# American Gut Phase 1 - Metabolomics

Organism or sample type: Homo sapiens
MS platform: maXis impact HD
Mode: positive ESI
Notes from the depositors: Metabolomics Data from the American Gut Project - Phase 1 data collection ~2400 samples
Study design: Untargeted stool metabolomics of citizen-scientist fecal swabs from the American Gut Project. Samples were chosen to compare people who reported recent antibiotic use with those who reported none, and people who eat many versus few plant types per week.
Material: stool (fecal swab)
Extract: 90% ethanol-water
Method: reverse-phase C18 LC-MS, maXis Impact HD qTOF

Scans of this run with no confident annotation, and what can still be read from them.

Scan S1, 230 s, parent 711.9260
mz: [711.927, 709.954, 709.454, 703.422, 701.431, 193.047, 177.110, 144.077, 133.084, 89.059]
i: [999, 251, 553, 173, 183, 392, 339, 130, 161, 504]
Fragments with one fitting formula: 89.059 C4H9O2+. No formula scored well. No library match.

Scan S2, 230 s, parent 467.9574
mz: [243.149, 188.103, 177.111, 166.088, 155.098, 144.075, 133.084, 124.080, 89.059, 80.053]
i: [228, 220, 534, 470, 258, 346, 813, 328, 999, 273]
Fragments with one fitting formula: 144.075 C5H10N3O2+, 89.059 C4H9O2+. No formula scored well. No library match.

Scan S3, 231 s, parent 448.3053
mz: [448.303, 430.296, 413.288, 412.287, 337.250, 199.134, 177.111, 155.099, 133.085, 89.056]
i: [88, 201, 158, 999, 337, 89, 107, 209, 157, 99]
[M+H-H2O]+ of C26H43NO6; best candidate, uncertain: glycocholic acid, CC(CCC(=O)NCC(=O)O)C1CCC2C3C(O)CC4CC(O)CCC4(C)C3CC(O)C12C.

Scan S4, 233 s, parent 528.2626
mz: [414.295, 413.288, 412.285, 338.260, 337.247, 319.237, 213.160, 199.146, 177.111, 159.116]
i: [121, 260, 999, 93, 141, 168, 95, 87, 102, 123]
assignment: [null, null, "C23H42NO3S+", null, null, "C24H31+", null, "C15H19+", "C8H17O4+", "C12H15+"]
Best ion formula, uncertain: C26H42NO8S+. Estimated probability 0.81.

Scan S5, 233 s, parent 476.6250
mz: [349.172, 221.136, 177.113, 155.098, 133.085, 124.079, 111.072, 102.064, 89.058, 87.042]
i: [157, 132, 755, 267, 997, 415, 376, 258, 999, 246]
Fragments with one fitting formula: 89.058 C4H9O2+, 87.042 C4H7O2+. No formula scored well. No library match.

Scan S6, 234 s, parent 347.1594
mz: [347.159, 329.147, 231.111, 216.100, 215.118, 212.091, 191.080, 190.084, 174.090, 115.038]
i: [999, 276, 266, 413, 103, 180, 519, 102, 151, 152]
assignment: ["C18H23N2O5+ precursor", "C18H21N2O4+", "C13H15N2O2+", "C13H14NO2+", "C13H15N2O+", "C10H14NO4+", "C10H11N2O2+", "C11H12NO2+", "C11H12NO+", "C5H7O3+"]
Best ion formula, uncertain: C18H23N2O5+. Estimated probability 0.75.

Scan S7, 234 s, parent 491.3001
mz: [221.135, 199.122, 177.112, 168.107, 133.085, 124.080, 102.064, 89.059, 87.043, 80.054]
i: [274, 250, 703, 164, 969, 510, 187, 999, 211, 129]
assignment: [null, null, null, null, null, null, null, null, "C4H7O2+", null]
Best ion formula, uncertain: C28H43O7+. Another ion of the same compound would help confirm this. Estimated probability 0.57.

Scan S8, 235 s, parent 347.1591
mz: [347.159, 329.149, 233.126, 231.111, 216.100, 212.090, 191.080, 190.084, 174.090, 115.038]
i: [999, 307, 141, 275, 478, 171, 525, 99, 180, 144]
assignment: ["C18H23N2O5+ precursor", "C18H21N2O4+", "C13H17N2O2+", "C13H15N2O2+", "C13H14NO2+", "C10H14NO4+", "C10H11N2O2+", "C11H12NO2+", "C11H12NO+", "C5H7O3+"]
Best ion formula, uncertain: C18H23N2O5+. Estimated probability 0.75.

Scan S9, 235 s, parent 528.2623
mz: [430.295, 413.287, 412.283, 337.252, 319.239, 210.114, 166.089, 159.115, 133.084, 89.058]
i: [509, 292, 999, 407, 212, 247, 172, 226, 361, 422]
assignment: ["C26H40NO4+", null, "C23H42NO3S+", null, "C24H31+", "C8H20NO3S+", "C6H16NO2S+", "C12H15+", "C6H13O3+", "C4H9O2+"]
C26H42NO8S+; most likely C26H41NO8S as [M+H]+. No structure assigned. Class: Steroids and steroid derivatives. Estimated probability 0.76.

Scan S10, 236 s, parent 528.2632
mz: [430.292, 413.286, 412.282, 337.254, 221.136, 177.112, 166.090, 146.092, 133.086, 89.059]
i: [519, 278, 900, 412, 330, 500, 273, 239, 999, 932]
assignment: ["C26H40NO4+", null, "C23H42NO3S+", null, null, "C8H17O4+", "C6H16NO2S+", null, "C6H13O3+", "C4H9O2+"]
C26H42NO8S+; most likely C26H41NO8S as [M+H]+. No structure assigned. Class: Steroids and steroid derivatives. Estimated probability 0.78.

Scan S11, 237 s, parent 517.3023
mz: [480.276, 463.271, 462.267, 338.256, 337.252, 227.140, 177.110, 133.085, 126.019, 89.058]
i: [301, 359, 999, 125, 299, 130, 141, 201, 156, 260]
Fragments with one fitting formula: 89.058 C4H9O2+. Formula candidates: C25H46N2O7P+ (score 0.09, explains 89%). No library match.

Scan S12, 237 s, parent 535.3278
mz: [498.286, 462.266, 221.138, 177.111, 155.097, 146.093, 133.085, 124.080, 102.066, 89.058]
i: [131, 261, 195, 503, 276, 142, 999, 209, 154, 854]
Best ion formula, uncertain: C30H47O8+. This scan alone may not settle the call. Estimated probability 0.56.

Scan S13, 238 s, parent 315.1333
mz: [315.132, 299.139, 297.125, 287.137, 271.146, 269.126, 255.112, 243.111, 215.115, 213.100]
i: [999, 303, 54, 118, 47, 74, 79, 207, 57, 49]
assignment: ["C17H19N2O4+ precursor", null, "C17H17N2O3+", "C16H19N2O3+", null, "C16H17N2O2+", "C15H15N2O2+", "C14H15N2O2+", "C13H15N2O+", "C13H13N2O+"]
C17H19N2O4+; most likely C17H18N2O4 as [M+H]+. No structure assigned. Estimated probability 0.83.

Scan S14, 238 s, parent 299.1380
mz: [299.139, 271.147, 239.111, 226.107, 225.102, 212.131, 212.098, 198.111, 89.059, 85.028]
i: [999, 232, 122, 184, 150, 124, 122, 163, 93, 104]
Best ion formula, uncertain: C17H19N2O3+. This scan alone may not settle the call.

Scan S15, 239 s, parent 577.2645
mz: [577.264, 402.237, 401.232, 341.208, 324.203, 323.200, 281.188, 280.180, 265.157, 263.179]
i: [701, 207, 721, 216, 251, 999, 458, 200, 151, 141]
assignment: ["C30H41O11+ precursor", null, "C24H33O5+", "C22H29O3+", null, "C22H27O2+", "C20H25O+", null, "C19H21O+", "C20H23+"]
C30H41O11+; most likely C30H40O11 as [M+H]+. No structure assigned. Estimated probability 0.89.

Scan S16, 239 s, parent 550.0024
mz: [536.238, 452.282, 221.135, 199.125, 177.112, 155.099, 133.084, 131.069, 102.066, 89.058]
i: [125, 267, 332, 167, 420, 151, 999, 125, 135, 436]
Fragments with one fitting formula: 89.058 C4H9O2+. No formula scored well. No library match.

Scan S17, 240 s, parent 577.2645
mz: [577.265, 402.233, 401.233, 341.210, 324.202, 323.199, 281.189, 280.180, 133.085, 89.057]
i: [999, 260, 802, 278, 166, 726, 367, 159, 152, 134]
assignment: ["C30H41O11+ precursor", null, "C24H33O5+", "C22H29O3+", null, "C22H27O2+", "C20H25O+", null, "C6H13O3+", null]
Best ion formula, uncertain: C30H41O11+. Estimated probability 0.63.

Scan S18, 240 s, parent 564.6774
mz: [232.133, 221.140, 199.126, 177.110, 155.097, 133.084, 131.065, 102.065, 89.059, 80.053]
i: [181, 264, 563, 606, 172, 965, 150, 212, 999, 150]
Fragments with one fitting formula: 89.059 C4H9O2+. No formula scored well. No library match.

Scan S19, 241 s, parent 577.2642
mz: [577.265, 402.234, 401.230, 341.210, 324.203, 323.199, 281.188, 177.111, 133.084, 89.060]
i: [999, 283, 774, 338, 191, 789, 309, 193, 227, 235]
assignment: ["C30H41O11+ precursor", null, "C24H33O5+", "C22H29O3+", null, "C22H27O2+", "C20H25O+", "C8H17O4+", "C6H13O3+", "C4H9O2+"]
Best ion formula, uncertain: C30H41O11+. Estimated probability 0.63.

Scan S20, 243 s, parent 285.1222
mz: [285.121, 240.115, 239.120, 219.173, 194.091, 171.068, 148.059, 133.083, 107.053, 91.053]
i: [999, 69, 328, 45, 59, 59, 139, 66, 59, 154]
Best ion formula, uncertain: C16H17N2O3+.

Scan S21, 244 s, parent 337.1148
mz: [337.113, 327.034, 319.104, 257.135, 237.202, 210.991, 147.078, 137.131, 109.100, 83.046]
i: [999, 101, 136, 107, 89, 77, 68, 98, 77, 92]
Composition C17H18N2NaO4+; not identified further. Another ion of the same compound would help confirm this.

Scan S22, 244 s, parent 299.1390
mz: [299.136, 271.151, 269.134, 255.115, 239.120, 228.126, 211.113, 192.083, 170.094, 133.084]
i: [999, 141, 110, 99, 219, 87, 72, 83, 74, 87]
Best ion formula, uncertain: C17H19N2O3+. This scan alone may not settle the call.

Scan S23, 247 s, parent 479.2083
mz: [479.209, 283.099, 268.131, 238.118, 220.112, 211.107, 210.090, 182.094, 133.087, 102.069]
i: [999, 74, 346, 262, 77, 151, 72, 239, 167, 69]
assignment: ["C28H32ClN2O3+ precursor", "C17H16ClN2+", "C17H18NO2+", "C10H21ClNO3+", "C16H14N+", null, "C14H12NO+", null, null, null]
C28H32ClN2O3+; most likely C28H31ClN2O3 as [M+H]+. No structure assigned. This scan alone may not settle the call. Estimated probability 0.90.

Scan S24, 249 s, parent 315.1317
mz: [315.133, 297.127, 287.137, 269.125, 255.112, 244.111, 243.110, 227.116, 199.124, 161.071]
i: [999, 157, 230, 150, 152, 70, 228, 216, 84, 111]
assignment: ["C17H19N2O4+ precursor", null, "C16H19N2O3+", "C16H17N2O2+", "C15H15N2O2+", null, "C14H15N2O2+", "C14H15N2O+", null, "C9H9N2O+"]
C17H19N2O4+; most likely C17H18N2O4 as [M+H]+. No structure assigned. Estimated probability 0.79.

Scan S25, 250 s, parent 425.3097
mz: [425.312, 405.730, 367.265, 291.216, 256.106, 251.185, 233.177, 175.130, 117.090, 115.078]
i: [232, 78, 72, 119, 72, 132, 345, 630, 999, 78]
assignment: ["C21H45O8+ precursor", null, "C18H39O7+", "C15H31O5+", null, "C12H27O5+", null, "C9H19O3+", "C6H13O2+", null]
[M+H]+ of C21H44O8; best candidate, uncertain: PPG (7), CC(O)COC(C)COC(C)COC(C)COC(C)COC(C)COC(C)CO. Class: Organooxygen compounds. Estimated probability 0.63.
Candidates for C21H44O8 [M+H]+, with the chance of each: 63% PPG (7), CC(O)COC(C)COC(C)COC(C)COC(C)COC(C)COC(C)CO; 7% CC(O)COCC(C)OCC(C)OCC(C)OCC(C)OCC(C)OCC(C)O; 6% OCCCOCCCOCCCOCCCOCCCOCCCOCCCO; 24% something else

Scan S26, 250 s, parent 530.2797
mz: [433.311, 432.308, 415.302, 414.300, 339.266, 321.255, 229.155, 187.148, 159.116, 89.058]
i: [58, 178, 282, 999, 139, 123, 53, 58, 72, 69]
assignment: [null, "C26H42NO4+", null, "C23H44NO3S+", "C24H35O+", "C24H33+", "C16H21O+", "C14H19+", "C12H15+", "C4H9O2+"]
[M+H]+ of C26H43NO8S; probably glycodeoxycholic acid 3-sulfate, CC(CCC(=O)NCC(=O)O)C1CCC2C3CCC4CC(OS(=O)(=O)O)CCC4(C)C3CC(O)C12C or a near isomer. Estimated probability 0.78.
Candidates for C26H43NO8S [M+H]+, with the chance of each: 36% glycodeoxycholic acid 3-sulfate, CC(CCC(=O)NCC(=O)O)C1CCC2C3CCC4CC(OS(=O)(=O)O)CCC4(C)C3CC(O)C12C; 8% CC(CCC(=O)NCC(=O)O)C1CCC2C3C(O)CC4CC(OS(=O)(=O)O)CCC4(C)C3CCC12C; 5% glycochenodeoxycholic acid 7-sulfate, CC(CCC(=O)NCC(=O)O)C1CCC2C3C(OS(=O)(=O)O)CC4CC(O)CCC4(C)C3CCC12C; 51% something else

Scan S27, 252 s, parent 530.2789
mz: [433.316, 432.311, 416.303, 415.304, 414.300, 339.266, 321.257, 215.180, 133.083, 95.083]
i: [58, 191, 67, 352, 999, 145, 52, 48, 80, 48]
assignment: [null, "C26H42NO4+", null, null, "C23H44NO3S+", "C24H35O+", null, null, null, "C7H11+"]
[M+H]+ of C26H43NO8S; probably glycodeoxycholic acid 3-sulfate, CC(CCC(=O)NCC(=O)O)C1CCC2C3CCC4CC(OS(=O)(=O)O)CCC4(C)C3CC(O)C12C or a near isomer. Estimated probability 0.78.
Candidates for C26H43NO8S [M+H]+, with the chance of each: 37% glycodeoxycholic acid 3-sulfate, CC(CCC(=O)NCC(=O)O)C1CCC2C3CCC4CC(OS(=O)(=O)O)CCC4(C)C3CC(O)C12C; 8% CC(CCC(=O)NCC(=O)O)C1CCC2C3C(O)CC4CC(OS(=O)(=O)O)CCC4(C)C3CCC12C; 5% glycochenodeoxycholic acid 7-sulfate, CC(CCC(=O)NCC(=O)O)C1CCC2C3C(OS(=O)(=O)O)CC4CC(O)CCC4(C)C3CCC12C; 50% something else

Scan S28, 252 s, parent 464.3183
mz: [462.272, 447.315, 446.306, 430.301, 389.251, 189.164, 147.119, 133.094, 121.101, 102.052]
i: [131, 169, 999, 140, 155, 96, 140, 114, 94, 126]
assignment: [null, null, "C21H45NNaO7+", null, null, "C14H21+", null, null, "C9H13+", null]
Best ion formula, uncertain: C21H47NNaO8+. Another ion of the same compound would help confirm this. Estimated probability 0.64.

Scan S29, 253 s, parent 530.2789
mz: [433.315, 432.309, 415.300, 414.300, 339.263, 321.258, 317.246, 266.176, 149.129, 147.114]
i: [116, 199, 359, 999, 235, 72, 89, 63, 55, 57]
assignment: [null, "C26H42NO4+", null, "C23H44NO3S+", "C24H35O+", null, null, null, null, null]
[M+H]+ of C26H43NO8S; probably glycodeoxycholic acid 3-sulfate, CC(CCC(=O)NCC(=O)O)C1CCC2C3CCC4CC(OS(=O)(=O)O)CCC4(C)C3CC(O)C12C or a near isomer. Estimated probability 0.78.
Candidates for C26H43NO8S [M+H]+, with the chance of each: 36% glycodeoxycholic acid 3-sulfate, CC(CCC(=O)NCC(=O)O)C1CCC2C3CCC4CC(OS(=O)(=O)O)CCC4(C)C3CC(O)C12C; 8% CC(CCC(=O)NCC(=O)O)C1CCC2C3C(O)CC4CC(OS(=O)(=O)O)CCC4(C)C3CCC12C; 5% glycochenodeoxycholic acid 7-sulfate, CC(CCC(=O)NCC(=O)O)C1CCC2C3C(OS(=O)(=O)O)CC4CC(O)CCC4(C)C3CCC12C; 51% something else

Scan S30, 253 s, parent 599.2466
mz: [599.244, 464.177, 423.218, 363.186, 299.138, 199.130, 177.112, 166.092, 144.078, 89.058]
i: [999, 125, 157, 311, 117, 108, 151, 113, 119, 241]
Best ion formula, uncertain: C30H40NaO11+. Another ion of the same compound would help confirm this.

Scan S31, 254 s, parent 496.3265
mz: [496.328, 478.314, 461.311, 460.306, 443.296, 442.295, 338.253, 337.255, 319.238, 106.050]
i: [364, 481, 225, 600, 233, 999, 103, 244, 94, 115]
assignment: ["C27H46NO7+ precursor", "C27H44NO6+", null, "C27H42NO5+", null, "C27H40NO4+", "C16H36NO6+", "C17H37O6+", "C24H31+", "C3H8NO3+"]
[M+H]+ of C27H45NO7; a weak lead is Ser-CA, CC(CCC(=O)NC(CO)C(=O)O)C1CCC2C3C(O)CC4CC(O)CCC4(C)C3CC(O)C12C or something close to it. Class: Steroids and steroid derivatives. Estimated probability 0.66.

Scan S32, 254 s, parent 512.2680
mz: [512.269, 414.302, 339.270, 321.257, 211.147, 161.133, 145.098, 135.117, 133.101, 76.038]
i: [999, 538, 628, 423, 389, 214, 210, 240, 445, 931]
assignment: ["C26H42NO7S+ precursor", "C26H40NO3+", null, null, "C16H19+", "C12H17+", null, "C10H15+", "C10H13+", "C2H6NO2+"]
[M+H]+ of C26H41NO7S; a weak lead is CC(CCC(=O)NCC(=O)O)C1CCC2C3CC=C4CC(OS(=O)(=O)O)CCC4(C)C3CCC12C or something close to it. Class: Steroids and steroid derivatives. Estimated probability 0.50.
Candidates, with the chance of each: 40% CC(CCC(=O)NCC(=O)O)C1CCC2C3CC=C4CC(OS(=O)(=O)O)CCC4(C)C3CCC12C as [M+H]+; 7% CC(CCC(=O)NCC(=O)O)C1CCC2C3C(O)CC4CC(OS(=O)(=O)O)CCC4(C)C3CCC12C as [M+H-H2O]+; 53% something else

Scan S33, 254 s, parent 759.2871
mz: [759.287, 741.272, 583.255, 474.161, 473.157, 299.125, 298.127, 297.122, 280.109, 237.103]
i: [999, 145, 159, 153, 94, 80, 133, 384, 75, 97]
assignment: ["C39H43N4O12+ precursor", "C39H41N4O11+", null, null, null, null, null, "C17H17N2O3+", null, "C15H13N2O+"]
C39H43N4O12+; most likely C39H42N4O12 as [M+H]+. No structure assigned. This scan alone may not settle the call. Estimated probability 0.74.

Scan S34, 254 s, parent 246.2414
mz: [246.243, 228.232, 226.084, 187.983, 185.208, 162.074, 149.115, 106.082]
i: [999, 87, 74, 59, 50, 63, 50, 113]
Best ion formula, uncertain: C14H32NO2+.
